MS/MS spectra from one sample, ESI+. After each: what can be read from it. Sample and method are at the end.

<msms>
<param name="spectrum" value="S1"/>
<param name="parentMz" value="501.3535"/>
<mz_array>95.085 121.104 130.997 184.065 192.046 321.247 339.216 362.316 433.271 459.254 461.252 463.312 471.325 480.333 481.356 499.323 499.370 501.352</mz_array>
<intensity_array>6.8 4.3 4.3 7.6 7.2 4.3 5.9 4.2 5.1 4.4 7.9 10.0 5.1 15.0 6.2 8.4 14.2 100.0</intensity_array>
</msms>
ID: Low-mass fragments fit 95.085 C7H11+. Formula: undetermined. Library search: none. Elutes at 9.8 min.

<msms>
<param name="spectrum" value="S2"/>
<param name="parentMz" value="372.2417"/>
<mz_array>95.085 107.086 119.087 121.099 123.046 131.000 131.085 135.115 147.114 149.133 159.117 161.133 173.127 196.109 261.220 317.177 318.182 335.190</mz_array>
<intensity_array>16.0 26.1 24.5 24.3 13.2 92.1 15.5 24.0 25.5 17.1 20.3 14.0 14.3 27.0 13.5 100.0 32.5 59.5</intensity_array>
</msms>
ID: Low-mass fragments fit 161.133 C12H17+, 149.133 C11H17+, 131.085 C10H11+, 107.086 C8H11+, 95.085 C7H11+. Formula: undetermined. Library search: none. Elutes at 9.7 min.

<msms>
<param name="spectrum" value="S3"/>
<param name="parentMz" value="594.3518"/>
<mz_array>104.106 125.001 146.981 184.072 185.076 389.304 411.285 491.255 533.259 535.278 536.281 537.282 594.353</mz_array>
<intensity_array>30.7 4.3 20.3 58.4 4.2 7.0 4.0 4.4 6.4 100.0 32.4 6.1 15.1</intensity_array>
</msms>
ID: A weak lead: LPC 22:4, C30H54NO7P, [M+Na]+. Elutes at 9.1 min.
Peaks: m/z 594.353 precursor | m/z 535.278 C27H45NaO7P+ | m/z 389.304 C25H41O3+ | m/z 146.981 C2H5NaO4P+ | m/z 104.106 C5H14NO+

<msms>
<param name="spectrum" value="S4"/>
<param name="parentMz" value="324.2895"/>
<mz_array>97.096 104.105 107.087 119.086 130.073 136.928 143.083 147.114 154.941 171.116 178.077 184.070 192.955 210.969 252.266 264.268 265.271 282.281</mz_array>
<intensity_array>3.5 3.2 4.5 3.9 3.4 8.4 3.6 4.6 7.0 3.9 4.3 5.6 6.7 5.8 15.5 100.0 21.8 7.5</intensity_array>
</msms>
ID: Losses from the precursor: C2H4O2 to 264.268. Formula candidates: C20H38NO2+ (35% of fragment height). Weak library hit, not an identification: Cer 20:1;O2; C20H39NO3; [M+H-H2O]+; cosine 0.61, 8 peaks. Elutes at 9.4 min.

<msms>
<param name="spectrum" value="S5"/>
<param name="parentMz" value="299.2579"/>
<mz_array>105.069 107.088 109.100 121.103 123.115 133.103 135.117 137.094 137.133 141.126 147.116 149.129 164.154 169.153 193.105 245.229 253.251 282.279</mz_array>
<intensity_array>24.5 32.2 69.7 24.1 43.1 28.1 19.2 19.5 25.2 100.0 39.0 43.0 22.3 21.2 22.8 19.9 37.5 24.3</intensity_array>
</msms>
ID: [M+H]+ of C18H34O3; best candidate, uncertain: 10-Oxooctadecanoic acid, CCCCCCCCC(=O)CCCCCCCCC(=O)O. Much of the strong signal is not assigned to this ion. Elutes at 9.9 min.

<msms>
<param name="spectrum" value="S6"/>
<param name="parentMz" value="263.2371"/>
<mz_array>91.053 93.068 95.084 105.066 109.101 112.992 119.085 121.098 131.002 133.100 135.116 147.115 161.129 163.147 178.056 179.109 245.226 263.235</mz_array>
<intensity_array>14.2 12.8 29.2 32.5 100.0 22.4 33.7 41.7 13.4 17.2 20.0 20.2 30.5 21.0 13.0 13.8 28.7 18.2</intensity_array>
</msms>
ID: Composition C18H31O+; not identified further. Possibly formed in the source. Much of the strong signal is not assigned to this ion. Elutes at 10.1 min.

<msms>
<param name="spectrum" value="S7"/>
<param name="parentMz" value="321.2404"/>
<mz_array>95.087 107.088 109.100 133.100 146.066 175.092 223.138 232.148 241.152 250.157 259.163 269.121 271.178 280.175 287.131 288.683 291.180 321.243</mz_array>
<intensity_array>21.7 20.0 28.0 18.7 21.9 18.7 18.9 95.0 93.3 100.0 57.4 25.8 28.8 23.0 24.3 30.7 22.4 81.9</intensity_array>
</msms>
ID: Low-mass fragments fit 133.100 C10H13+, 109.100 C8H13+. Formula: undetermined. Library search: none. Elutes at 9.9 min.

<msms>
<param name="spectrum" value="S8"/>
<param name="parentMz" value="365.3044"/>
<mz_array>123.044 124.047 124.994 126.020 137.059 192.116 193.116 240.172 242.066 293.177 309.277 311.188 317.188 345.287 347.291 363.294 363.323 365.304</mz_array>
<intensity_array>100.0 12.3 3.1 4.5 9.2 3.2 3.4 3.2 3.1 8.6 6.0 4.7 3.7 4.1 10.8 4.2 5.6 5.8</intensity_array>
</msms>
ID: Likely formula C23H40O3 ([M+H]+, ion C23H41O3+). Elutes at 10.0 min.
Peaks: m/z 365.304 precursor | m/z 347.291 C23H39O2+ | m/z 309.277 C20H37O2+ | m/z 137.059 C8H9O2+ | m/z 123.044 C7H7O2+

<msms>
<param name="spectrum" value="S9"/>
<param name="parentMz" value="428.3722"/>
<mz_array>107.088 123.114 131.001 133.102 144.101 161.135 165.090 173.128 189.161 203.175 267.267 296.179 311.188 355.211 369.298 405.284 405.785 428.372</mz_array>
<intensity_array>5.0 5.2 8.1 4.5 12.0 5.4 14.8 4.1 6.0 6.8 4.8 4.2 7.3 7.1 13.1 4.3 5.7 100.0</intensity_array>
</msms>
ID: Best ion formula, uncertain: C25H50NO4+. Elutes at 10.0 min.

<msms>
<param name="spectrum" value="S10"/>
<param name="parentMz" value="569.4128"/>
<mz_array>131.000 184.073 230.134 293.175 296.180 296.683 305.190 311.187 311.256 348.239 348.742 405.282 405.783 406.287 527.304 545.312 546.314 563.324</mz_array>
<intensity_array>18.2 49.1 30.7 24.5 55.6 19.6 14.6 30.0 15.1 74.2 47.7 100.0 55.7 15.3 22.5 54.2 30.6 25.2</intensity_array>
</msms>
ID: Formula: undetermined. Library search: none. Elutes at 9.9 min.

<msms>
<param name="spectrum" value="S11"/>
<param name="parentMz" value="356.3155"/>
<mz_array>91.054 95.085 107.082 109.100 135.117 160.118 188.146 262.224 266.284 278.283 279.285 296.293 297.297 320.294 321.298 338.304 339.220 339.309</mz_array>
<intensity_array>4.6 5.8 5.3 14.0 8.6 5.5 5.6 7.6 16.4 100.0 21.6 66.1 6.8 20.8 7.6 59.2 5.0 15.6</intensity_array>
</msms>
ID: A weak lead: Cer 21:1;O2, C21H41NO3, [M+H]+. Elutes at 9.6 min.
Peaks: m/z 338.304 C21H40NO2+ | m/z 320.294 C21H38NO+ | m/z 296.293 C19H38NO+ | m/z 278.283 C19H36N+ | m/z 266.284 C18H36N+ | m/z 135.117 C10H15+ | m/z 109.100 C8H13+ | m/z 95.085 C7H11+ | m/z 91.054 C7H7+

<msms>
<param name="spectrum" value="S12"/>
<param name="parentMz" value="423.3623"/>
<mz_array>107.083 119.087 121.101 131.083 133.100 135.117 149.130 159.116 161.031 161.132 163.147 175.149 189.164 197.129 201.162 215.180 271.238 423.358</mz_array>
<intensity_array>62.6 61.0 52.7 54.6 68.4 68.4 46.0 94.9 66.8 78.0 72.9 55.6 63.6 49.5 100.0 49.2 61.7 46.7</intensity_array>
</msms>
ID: Best ion formula, uncertain: C30H47O+. Elutes at 10.1 min.

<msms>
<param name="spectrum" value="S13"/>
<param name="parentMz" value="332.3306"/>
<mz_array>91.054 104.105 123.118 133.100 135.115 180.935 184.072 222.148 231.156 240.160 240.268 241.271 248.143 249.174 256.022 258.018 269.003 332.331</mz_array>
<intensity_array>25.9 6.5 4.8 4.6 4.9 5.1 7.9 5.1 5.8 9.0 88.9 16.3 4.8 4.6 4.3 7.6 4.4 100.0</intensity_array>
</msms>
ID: Tentatively Benzyl-dimethyl-tetradecylammonium, CCCCCCCCCCCCCC[N+](C)(C)Cc1ccccc1 or a related isomer (C23H42N, [M]+). Elutes at 9.5 min.
Chance of each structure for C23H42N [M]+: 58% Benzyl-dimethyl-tetradecylammonium, CCCCCCCCCCCCCC[N+](C)(C)Cc1ccccc1 | 42% other
Peaks: m/z 332.331 precursor | m/z 240.268 C16H34N+ | m/z 135.115 C10H15+ | m/z 91.054 C7H7+

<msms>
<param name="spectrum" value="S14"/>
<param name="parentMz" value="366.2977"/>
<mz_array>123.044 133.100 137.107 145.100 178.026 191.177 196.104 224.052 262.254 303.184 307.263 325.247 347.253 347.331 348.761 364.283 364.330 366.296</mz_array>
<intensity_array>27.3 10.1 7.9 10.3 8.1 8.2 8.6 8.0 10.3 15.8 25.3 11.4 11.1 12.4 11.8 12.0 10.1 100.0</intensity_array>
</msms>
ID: Composition C20H41NNaO3+; not identified further. This ion alone may not settle the call. Elutes at 9.5 min.

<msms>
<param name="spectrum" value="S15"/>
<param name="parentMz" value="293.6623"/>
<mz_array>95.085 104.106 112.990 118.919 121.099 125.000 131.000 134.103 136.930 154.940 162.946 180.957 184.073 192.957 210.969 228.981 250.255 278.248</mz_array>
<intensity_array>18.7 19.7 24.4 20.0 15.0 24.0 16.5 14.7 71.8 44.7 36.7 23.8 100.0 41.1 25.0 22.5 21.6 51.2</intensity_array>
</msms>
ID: Formula: undetermined. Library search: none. Elutes at 9.2 min.

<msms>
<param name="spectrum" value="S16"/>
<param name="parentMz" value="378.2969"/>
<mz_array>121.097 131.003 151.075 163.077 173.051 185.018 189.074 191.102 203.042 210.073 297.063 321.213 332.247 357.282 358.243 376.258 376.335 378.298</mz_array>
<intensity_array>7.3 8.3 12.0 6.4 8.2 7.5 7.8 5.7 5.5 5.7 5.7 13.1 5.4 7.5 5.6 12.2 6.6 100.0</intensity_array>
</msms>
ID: Composition C21H41NNaO3+; not identified further. This ion alone may not settle the call. Elutes at 9.6 min.

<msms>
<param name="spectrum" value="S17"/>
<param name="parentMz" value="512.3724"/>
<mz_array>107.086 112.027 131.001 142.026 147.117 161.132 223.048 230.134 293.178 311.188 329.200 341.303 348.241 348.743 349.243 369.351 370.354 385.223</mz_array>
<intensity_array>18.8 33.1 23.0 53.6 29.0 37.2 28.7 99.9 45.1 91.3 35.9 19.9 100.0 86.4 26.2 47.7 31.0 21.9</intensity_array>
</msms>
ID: Low-mass fragments fit 161.132 C12H17+. Formula: undetermined. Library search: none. Elutes at 9.9 min.

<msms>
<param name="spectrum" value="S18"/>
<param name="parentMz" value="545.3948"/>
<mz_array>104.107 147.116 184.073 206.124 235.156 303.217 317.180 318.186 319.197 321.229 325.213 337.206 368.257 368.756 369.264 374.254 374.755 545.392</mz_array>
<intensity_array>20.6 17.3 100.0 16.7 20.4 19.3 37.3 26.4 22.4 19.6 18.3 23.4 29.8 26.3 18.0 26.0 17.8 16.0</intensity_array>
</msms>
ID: Low-mass fragments fit 147.116 C11H15+, 104.107 C5H14NO+. Possible markers: 104.107 (choline). Formula: undetermined. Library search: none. Elutes at 10.3 min.

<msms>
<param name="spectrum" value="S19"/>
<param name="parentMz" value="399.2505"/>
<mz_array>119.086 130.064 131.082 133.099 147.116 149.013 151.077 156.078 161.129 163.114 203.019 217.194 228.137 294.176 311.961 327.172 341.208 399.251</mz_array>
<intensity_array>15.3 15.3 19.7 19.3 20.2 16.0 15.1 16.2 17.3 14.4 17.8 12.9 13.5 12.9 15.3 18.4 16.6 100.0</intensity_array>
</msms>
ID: Best ion formula, uncertain: C23H36NaO4+. Elutes at 9.7 min.

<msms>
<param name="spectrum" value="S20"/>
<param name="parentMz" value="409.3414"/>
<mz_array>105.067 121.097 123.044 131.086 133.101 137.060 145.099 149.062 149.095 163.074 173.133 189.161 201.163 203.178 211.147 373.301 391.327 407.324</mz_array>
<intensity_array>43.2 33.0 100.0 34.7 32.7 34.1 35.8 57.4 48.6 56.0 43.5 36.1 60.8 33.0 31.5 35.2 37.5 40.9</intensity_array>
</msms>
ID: Low-mass fragments fit 173.133 C13H17+, 133.101 C10H13+, 131.086 C10H11+, 121.097 C4H13N2O2+. Formula: undetermined. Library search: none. Elutes at 9.3 min.

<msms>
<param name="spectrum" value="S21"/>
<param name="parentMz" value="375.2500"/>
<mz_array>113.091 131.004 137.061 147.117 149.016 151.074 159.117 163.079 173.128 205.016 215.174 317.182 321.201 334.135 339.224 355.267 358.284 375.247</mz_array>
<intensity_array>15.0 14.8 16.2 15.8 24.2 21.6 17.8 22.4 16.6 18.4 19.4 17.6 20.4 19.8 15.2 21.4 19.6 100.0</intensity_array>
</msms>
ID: Best ion formula, uncertain: C21H36NaO4+. This ion alone may not settle the call. Much of the strong signal is not assigned to this ion. Elutes at 9.6 min.

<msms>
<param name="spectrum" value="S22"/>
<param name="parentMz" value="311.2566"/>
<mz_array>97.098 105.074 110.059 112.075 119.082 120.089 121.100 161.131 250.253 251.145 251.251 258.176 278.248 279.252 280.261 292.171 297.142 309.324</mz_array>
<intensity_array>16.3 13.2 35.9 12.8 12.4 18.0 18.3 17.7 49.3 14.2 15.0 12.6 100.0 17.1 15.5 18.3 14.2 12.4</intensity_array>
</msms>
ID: Low-mass fragments fit 121.100 C9H13+. Formula: undetermined. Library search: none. Elutes at 10.0 min.

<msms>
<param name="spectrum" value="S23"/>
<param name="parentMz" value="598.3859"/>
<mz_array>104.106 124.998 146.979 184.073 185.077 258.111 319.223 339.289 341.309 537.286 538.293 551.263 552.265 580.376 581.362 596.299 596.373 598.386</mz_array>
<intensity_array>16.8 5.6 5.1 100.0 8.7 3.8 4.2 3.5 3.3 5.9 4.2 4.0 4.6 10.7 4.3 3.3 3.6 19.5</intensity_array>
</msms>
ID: Low-mass fragments fit 104.106 C5H14NO+. Possible markers: 104.106 (choline). Formula candidates: C31H56N3O6S+ (73% of fragment height). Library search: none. Elutes at 9.5 min.

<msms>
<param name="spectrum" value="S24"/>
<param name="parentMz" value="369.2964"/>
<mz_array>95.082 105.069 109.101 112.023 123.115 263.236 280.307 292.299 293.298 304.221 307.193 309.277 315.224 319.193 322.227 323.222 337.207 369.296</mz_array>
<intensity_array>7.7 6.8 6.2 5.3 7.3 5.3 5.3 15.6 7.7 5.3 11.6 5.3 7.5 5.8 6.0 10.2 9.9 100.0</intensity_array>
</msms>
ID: Low-mass fragments fit 109.101 C8H13+, 105.069 C8H9+. Formula: undetermined. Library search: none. Elutes at 10.3 min.

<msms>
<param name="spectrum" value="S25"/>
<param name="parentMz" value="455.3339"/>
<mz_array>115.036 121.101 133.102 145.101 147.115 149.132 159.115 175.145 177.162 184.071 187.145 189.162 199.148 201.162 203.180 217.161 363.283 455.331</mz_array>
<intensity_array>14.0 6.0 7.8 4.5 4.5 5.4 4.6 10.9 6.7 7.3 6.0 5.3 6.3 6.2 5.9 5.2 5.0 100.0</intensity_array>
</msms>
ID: Low-mass fragments fit 149.132 C11H17+, 145.101 C11H13+, 121.101 C9H13+. Formula: undetermined. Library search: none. Elutes at 9.6 min.

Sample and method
Organism or sample type: Mus musculus
Acquired on: maXis
Preparation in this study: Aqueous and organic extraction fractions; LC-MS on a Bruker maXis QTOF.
Extract: aqueous
Data set: Mouse dataset
